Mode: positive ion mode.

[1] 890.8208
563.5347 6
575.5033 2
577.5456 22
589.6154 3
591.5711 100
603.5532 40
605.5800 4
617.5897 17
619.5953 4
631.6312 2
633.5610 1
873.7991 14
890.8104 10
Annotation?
Ion formula C56H108NO6+; adduct and structure open. A better scan would help confirm this. RT = 28.4 min

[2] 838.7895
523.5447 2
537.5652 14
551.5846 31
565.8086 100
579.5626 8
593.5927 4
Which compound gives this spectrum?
Ion formula C52H104NO6+; adduct and structure open. A better scan would help confirm this. Much of the strong signal is not assigned to this ion. RT = 28.4 min

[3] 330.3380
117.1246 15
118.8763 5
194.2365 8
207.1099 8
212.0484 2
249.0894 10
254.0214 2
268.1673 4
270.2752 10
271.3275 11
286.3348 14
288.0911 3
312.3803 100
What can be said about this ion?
Ion formula probably C20H44NO2+. Much of the strong signal is not assigned to this ion. RT = 28.5 min

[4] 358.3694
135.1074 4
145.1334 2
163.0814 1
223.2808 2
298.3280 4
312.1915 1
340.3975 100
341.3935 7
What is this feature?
Ion formula C22H48NO2+; adduct and structure open. A better scan would help confirm this. Much of the strong signal is not assigned to this ion. RT = 28.5 min

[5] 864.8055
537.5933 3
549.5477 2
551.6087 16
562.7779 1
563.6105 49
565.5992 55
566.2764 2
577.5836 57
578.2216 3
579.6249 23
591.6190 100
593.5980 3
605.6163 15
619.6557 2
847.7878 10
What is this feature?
Ion formula probably C54H106NO6+. RT = 28.5 min

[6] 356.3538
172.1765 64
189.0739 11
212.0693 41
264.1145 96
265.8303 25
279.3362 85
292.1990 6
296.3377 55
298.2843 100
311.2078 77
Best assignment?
Ion formula probably C22H46NO2+. RT = 28.5 min

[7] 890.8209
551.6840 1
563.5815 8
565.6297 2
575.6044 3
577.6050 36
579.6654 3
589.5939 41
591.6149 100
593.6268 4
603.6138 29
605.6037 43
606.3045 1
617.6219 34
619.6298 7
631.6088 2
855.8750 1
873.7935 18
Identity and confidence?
Ion formula C56H108NO6+; adduct and structure open. A better scan would help confirm this. RT = 28.5 min

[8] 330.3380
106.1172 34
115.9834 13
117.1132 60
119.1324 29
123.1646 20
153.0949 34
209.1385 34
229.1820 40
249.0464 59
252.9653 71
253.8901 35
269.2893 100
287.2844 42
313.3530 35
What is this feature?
Ion formula probably C20H44NO2+. Much of the strong signal is not assigned to this ion. RT = 28.6 min

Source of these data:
Source: Homo sapiens
Instrument: LTQ Orbitrap Velos
Preparation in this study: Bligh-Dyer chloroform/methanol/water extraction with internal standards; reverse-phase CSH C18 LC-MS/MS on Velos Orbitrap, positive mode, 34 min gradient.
This injection: time: 48 h; strain: HEK293T; treatment: viral protein N plasmid; material: cells
Data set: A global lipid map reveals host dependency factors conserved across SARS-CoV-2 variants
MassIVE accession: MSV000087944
